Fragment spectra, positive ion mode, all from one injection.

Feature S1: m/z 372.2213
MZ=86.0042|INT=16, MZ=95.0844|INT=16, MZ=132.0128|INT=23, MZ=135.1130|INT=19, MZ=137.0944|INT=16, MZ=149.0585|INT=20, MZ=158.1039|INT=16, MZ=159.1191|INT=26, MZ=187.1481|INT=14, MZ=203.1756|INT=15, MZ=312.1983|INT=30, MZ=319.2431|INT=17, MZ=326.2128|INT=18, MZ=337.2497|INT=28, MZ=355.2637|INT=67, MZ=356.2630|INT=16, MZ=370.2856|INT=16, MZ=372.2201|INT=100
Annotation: Low-mass fragments fit 135.1130 C5H15N2O2+. RT 251 s.

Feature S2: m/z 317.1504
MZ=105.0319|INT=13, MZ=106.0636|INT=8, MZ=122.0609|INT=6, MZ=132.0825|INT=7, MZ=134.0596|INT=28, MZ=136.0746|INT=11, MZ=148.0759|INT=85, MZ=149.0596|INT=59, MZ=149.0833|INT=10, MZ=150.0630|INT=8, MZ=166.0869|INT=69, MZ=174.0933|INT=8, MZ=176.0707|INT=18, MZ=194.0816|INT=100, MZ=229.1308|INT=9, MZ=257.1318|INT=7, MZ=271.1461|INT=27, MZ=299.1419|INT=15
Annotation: Likely formula C17H20N2O4 ([M+H]+, ion C17H21N2O4+). Confidence 0.83. RT 183 s.
Peak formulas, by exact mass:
- 122.0609 C7H8NO+
- 134.0596 C8H8NO+
- 148.0759 C9H10NO+
- 149.0596 C9H9O2+
- 149.0833 C9H11NO+•
- 166.0869 C9H12NO2+
- 176.0707 C10H10NO2+
- 194.0816 C10H12NO3+
Ranked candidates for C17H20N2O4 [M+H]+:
- 0.13 Cc1c(C=O)[nH]c(Cc2[nH]c(C=O)c(C)c2CCC(=O)O)c1C (in silico)
- 0.03 Cc1c(C=O)[nH]c(Cc2[nH]c(C=O)c(CCC(=O)O)c2C)c1C (in silico)
- 0.84 none of these

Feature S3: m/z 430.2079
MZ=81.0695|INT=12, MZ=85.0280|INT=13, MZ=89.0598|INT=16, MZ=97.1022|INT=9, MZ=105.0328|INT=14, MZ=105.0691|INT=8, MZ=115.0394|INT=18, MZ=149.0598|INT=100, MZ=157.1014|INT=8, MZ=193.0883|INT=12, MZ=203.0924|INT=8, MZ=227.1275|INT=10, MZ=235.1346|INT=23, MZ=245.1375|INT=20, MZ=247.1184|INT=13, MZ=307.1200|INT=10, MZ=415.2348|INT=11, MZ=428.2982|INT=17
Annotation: Likely formula C20H28O9 ([M+NH4]+, ion C20H32NO9+). A better scan would help confirm this. Confidence 0.88. RT 216 s.
Peak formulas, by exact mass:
- 81.0695 C6H9+
- 85.0280 C4H5O2+
- 89.0598 C4H9O2+
- 97.1022 C7H13+
- 105.0328 C7H5O+
- 105.0691 C8H9+
- 115.0394 C5H7O3+
- 149.0598 C9H9O2+
- 157.1014 C12H13+
- 193.0883 C14H11N+•
- 203.0924 C9H15O5+
- 227.1275 C12H19O4+
- 245.1375 C12H21O5+
- 247.1184 C11H19O6+
Ranked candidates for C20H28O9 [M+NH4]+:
- 0.10 O=C(CCCC(=O)OCCOCCOC(=O)c1ccccc1)OCCOCCO (in silico)
- 0.90 none of these

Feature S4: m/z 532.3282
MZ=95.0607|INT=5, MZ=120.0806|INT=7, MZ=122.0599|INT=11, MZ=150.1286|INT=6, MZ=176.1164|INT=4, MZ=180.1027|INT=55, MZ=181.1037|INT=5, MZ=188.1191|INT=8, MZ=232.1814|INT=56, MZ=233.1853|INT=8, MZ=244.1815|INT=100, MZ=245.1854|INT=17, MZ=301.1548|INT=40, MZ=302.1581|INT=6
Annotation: Low-mass fragments fit 150.1286 C10H16N+, 120.0806 C8H10N+, 95.0607 C5H7N2+. RT 217 s.

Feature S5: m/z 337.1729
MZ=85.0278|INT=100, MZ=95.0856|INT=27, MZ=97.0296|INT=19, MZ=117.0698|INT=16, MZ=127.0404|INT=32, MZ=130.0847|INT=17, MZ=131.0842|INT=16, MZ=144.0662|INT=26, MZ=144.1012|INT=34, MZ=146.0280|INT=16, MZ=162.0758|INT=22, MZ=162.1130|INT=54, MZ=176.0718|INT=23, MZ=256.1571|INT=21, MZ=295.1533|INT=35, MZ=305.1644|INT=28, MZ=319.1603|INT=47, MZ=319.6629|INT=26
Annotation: Low-mass fragments fit 162.1130 C7H16NO3+, 144.0662 C6H10NO3+, 117.0698 C9H9+, 95.0856 C7H11+, 85.0278 C4H5O2+. Ranked ion formulas (unconfirmed): C12H25N4O7+ 0.17. RT 188 s.

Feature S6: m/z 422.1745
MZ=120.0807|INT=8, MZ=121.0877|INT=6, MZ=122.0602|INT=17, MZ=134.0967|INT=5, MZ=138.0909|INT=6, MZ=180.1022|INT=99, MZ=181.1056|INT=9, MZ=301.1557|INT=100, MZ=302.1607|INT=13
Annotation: Ion formula probably C20H28N3O5S+. Confidence 0.62. RT 173 s.
Peak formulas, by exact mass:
- 120.0807 C8H10N+
- 122.0602 C7H8NO+
- 134.0967 C9H12N+
- 138.0909 C8H12NO+
- 180.1022 C10H14NO2+
- 301.1557 C17H21N2O3+

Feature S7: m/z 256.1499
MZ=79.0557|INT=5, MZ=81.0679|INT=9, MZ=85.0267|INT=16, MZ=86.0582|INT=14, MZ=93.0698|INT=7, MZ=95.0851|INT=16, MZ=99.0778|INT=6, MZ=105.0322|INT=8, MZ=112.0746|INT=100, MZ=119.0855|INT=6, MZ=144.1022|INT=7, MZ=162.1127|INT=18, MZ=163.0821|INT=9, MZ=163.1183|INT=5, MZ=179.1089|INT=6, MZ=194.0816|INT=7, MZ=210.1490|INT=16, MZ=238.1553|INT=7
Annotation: Not annotated. RT 194 s.

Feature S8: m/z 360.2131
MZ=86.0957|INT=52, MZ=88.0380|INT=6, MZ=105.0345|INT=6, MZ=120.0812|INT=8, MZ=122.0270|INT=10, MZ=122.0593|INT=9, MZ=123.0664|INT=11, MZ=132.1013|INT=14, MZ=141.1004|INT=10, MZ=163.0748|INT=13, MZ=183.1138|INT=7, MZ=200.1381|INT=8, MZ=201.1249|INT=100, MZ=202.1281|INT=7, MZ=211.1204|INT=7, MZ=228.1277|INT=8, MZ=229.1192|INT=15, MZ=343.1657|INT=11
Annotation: Likely formula C16H29N3O6 ([M+H]+, ion C16H30N3O6+). RT 168 s.

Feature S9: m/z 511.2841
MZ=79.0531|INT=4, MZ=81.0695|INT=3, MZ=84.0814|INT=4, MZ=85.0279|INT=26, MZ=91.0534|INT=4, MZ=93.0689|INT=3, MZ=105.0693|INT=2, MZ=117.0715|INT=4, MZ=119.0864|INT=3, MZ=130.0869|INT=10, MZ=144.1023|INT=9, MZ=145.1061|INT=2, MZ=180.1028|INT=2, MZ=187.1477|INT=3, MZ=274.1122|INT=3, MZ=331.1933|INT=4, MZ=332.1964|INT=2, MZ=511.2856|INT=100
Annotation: Low-mass fragments fit 144.1023 C7H14NO2+, 130.0869 C6H12NO2+, 105.0693 C8H9+, 85.0279 C4H5O2+, 84.0814 C5H10N+, 81.0695 C6H9+. RT 192 s.

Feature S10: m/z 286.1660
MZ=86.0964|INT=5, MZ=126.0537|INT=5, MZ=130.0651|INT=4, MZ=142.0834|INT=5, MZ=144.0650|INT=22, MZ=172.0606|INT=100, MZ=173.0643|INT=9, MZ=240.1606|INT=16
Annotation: Likely formula C14H23NO5 ([M+H]+, ion C14H24NO5+). A better scan would help confirm this. Confidence 0.75. RT 168 s.
Peak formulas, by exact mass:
- 86.0964 C5H12N+
- 130.0651 C9H8N+
- 144.0650 C6H10NO3+
- 172.0606 C7H10NO4+
- 240.1606 C13H22NO3+ loss of CH2O2

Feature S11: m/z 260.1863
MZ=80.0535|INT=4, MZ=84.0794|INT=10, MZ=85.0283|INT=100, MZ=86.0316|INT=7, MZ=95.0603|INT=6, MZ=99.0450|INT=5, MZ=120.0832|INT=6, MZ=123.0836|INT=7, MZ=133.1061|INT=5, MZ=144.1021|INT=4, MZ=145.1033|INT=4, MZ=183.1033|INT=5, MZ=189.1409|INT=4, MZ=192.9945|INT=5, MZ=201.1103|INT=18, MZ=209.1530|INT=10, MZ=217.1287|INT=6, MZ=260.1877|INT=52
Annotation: Low-mass fragments fit 95.0603 C5H7N2+, 85.0283 C4H5O2+. Ranked ion formulas (unconfirmed): C13H26NO4+ 0.39. RT 171 s.

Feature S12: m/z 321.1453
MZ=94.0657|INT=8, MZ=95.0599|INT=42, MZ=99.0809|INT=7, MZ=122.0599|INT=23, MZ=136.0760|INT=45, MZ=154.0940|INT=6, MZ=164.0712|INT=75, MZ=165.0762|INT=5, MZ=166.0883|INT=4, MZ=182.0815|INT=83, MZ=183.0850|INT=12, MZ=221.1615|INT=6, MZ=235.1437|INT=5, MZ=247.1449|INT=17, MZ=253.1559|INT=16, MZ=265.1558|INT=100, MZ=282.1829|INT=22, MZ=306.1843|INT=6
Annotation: Ion formula probably C16H21N2O5+. Confidence 0.80. RT 170 s.
Peak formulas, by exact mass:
- 94.0657 C6H8N+
- 95.0599 C5H7N2+
- 99.0809 C6H11O+
- 122.0599 C7H8NO+
- 136.0760 C8H10NO+
- 164.0712 C9H10NO2+
- 182.0815 C9H12NO3+
- 235.1437 C13H19N2O2+ loss of C3H2O3
- 247.1449 C14H19N2O2+ loss of C2H2O3
- 265.1558 C14H21N2O3+ loss of C2O2

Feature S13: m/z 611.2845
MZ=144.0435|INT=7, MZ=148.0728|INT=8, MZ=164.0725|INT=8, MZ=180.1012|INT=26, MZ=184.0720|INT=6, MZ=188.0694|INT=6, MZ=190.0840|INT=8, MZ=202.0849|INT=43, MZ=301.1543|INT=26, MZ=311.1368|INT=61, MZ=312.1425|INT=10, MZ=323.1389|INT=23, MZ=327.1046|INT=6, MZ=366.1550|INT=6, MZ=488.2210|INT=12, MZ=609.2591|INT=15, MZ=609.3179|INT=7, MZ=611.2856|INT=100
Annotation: Ion formula probably C33H40N4NaO6+. Confidence 0.58. RT 240 s.
Peak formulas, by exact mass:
- 144.0435 C7H4N4+•
- 148.0728 C7H11NNaO+
- 180.1012 C10H14NO2+
- 184.0720 C7H10N3O3+
- 190.0840 C9H13NNaO2+
- 301.1543 C17H21N2O3+
- 311.1368 C16H20N2NaO3+
- 323.1389 C19H19N2O3+
- 488.2210 C31H31NNaO3+
- 611.2856 C33H40N4NaO6+ precursor
Ranked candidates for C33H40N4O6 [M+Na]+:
- 0.30 CCC1=C(C)C(=Cc2[nH]c(Cc3[nH]c(C=C4NC(=O)C(C)=C4CC)c(C)c3CCC(=O)O)c(CCC(=O)O)c2C)NC1=O
- 0.70 none of these

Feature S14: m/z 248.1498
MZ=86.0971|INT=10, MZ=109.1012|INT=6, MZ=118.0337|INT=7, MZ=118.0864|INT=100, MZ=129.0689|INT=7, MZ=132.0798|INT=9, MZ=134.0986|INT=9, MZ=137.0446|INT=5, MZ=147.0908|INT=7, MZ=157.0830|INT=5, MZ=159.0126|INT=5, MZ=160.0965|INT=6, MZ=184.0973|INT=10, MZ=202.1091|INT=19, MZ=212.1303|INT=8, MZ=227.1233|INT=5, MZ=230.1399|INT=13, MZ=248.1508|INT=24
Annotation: Likely formula C11H21NO5 ([M+H]+, ion C11H22NO5+). Confidence 0.78. RT 169 s.
Peak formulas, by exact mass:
- 86.0971 C5H12N+
- 109.1012 C8H13+
- 118.0864 C5H12NO2+
- 137.0446 C4H9O5+
- 160.0965 C7H14NO3+ loss of C4H8O2
- 184.0973 C9H14NO3+ loss of C2H8O2
- 230.1399 C11H20NO4+ loss of H2O
- 248.1508 C11H22NO5+ precursor

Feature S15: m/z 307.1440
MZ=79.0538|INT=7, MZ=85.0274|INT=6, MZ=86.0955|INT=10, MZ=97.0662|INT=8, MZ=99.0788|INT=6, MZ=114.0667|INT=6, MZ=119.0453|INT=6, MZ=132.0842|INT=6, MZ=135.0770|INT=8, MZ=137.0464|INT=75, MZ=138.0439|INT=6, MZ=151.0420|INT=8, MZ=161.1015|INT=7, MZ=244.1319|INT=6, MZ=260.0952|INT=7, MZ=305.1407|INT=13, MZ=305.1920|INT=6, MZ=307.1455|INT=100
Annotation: Low-mass fragments fit 79.0538 C6H7+. RT 181 s.

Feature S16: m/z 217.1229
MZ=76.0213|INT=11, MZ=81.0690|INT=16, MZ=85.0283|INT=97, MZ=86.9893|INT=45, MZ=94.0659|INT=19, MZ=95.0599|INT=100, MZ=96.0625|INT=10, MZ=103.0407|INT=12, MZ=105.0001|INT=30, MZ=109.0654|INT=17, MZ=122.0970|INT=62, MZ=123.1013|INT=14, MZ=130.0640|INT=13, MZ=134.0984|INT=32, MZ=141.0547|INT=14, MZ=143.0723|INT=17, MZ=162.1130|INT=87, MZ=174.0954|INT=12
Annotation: Low-mass fragments fit 122.0970 C8H12N+, 109.0654 C7H9O+, 95.0599 C5H7N2+, 85.0283 C4H5O2+. RT 170 s.

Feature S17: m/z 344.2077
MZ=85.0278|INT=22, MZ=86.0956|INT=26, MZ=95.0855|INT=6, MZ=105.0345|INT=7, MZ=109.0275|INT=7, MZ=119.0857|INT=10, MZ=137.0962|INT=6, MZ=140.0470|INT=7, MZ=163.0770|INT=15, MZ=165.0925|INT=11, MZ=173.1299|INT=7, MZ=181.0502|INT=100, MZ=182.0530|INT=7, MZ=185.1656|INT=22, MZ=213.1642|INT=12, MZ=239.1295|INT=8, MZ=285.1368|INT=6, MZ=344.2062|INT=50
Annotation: Ion formula probably C17H30NO6+. This spectrum alone may not be enough to confirm it. Confidence 0.52. RT 171 s.
Peak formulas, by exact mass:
- 85.0278 C4H5O2+
- 86.0956 C5H12N+
- 95.0855 C7H11+
- 105.0345 C7H5O+
- 109.0275 C6H5O2+
- 119.0857 C9H11+
- 137.0962 C9H13O+
- 181.0502 C9H9O4+
- 213.1642 C16H21+
- 344.2062 C17H30NO6+ precursor

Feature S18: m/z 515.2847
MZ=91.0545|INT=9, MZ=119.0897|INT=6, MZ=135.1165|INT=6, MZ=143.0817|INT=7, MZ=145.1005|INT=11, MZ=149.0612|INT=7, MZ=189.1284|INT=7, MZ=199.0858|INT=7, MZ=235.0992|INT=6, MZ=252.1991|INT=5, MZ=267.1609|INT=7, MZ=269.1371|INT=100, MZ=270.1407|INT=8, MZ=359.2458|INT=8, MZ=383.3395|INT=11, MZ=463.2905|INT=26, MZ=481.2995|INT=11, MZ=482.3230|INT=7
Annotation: Ion formula probably C24H44NaO10+. Another ion of the same compound would help confirm this. Confidence 0.72. RT 250 s.
Peak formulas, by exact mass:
- 91.0545 C7H7+
- 135.1165 C10H15+
- 145.1005 C11H13+
- 189.1284 C13H17O+
- 269.1371 C12H22NaO5+
- 463.2905 C23H43O9+ loss of CHNaO

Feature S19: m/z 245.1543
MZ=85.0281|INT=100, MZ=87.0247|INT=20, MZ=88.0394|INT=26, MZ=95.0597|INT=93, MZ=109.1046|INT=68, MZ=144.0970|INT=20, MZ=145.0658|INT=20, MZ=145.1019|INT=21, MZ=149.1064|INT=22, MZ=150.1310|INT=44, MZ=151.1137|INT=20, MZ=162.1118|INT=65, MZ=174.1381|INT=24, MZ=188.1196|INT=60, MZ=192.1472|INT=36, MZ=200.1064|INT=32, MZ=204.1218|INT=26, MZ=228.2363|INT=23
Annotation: Ion formula probably C16H21O2+. RT 201 s.

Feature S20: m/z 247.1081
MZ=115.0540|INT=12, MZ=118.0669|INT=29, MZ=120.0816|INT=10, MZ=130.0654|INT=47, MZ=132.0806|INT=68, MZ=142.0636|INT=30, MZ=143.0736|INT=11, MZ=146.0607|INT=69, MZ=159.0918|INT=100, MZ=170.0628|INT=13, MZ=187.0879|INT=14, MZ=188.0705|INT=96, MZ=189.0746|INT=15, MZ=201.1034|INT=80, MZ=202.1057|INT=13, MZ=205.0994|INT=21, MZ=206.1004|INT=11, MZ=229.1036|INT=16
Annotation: Likely N-Acetyltryptophan, CC(=O)NC(Cc1c[nH]c2ccccc12)C(=O)O (C13H14N2O3, [M+H]+). Likely class: Carboxylic acids and derivatives. Confidence 0.85. RT 175 s.
Peak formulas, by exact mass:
- 115.0540 C9H7+
- 120.0816 C8H10N+
- 130.0654 C9H8N+ indolylmethyl (quinolinium)
- 132.0806 C9H10N+ (piece *Cc1c[nH]c2ccccc12)
- 143.0736 C10H9N+•
- 146.0607 C9H8NO+
- 159.0918 C10H11N2+ tryptophan immonium
- 188.0705 C11H10NO2+ (piece *C(Cc1c[nH]c2ccccc12)C(=O)O)
- 201.1034 C12H13N2O+ loss of CH2O2
Ranked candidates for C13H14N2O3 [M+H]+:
- 0.85 N-Acetyltryptophan, CC(=O)NC(Cc1c[nH]c2ccccc12)C(=O)O
- 0.15 none of these

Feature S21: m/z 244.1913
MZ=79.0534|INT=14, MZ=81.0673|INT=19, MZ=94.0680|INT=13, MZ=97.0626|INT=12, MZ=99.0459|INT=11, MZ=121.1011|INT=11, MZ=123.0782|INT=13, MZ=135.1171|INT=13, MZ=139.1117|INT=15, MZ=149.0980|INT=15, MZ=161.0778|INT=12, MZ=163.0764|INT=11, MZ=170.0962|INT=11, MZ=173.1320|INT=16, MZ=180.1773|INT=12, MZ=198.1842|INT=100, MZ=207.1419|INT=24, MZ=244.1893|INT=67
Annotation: Low-mass fragments fit 173.1320 C13H17+, 139.1117 C9H15O+. RT 180 s.

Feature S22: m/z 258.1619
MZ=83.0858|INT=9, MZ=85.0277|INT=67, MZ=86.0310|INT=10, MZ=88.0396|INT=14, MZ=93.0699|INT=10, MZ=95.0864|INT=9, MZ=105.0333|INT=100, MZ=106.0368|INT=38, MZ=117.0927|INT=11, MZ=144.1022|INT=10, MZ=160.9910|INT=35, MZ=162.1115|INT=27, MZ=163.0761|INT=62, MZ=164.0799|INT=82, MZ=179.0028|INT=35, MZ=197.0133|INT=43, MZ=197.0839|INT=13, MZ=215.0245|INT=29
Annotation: Low-mass fragments fit 93.0699 C7H9+, 83.0858 C6H11+. RT 212 s.

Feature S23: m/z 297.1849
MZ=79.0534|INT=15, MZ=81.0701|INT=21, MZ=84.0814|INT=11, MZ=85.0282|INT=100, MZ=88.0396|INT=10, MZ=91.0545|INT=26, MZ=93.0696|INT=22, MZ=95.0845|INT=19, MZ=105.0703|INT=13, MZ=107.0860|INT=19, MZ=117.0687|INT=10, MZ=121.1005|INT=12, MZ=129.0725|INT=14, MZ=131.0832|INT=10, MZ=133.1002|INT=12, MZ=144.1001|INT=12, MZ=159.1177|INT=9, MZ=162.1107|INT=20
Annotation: Low-mass fragments fit 159.1177 C12H15+, 107.0860 C8H11+, 105.0703 C8H9+, 93.0696 C7H9+, 91.0545 C7H7+, 88.0396 C3H6NO2+, 85.0282 C4H5O2+, 84.0814 C5H10N+, 81.0701 C6H9+. Often a marker: 91.0545 (benzyl or tropylium); isomers are possible. RT 246 s.

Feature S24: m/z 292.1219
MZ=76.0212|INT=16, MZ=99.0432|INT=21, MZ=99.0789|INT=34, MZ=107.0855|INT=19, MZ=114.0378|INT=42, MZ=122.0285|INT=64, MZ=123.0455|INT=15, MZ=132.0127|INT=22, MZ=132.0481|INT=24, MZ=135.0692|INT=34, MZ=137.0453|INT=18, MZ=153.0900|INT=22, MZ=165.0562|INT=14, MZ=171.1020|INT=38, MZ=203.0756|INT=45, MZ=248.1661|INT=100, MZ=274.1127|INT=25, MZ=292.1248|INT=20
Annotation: The ion is C12H22NO5S+. A better scan would help confirm this. RT 172 s.

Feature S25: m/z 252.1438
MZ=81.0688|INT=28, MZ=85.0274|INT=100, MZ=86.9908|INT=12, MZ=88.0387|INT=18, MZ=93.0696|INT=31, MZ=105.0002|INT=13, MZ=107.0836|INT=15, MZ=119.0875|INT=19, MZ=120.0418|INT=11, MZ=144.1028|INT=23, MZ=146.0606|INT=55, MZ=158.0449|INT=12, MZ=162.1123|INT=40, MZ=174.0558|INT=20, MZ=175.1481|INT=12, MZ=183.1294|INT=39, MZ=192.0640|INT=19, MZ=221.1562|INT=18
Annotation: Low-mass fragments fit 144.1028 C7H14NO2+. RT 169 s.

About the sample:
Organism or sample type: Homo sapiens
MS platform: maXis
Run details: material: stool; extract: ethanol extraction; recent antibiotic use: <6 months; clinical group: rotavirus vaccine non-responder
Dataset: CMI - UVA Fecal Metabolomics 10.11.2018
Repository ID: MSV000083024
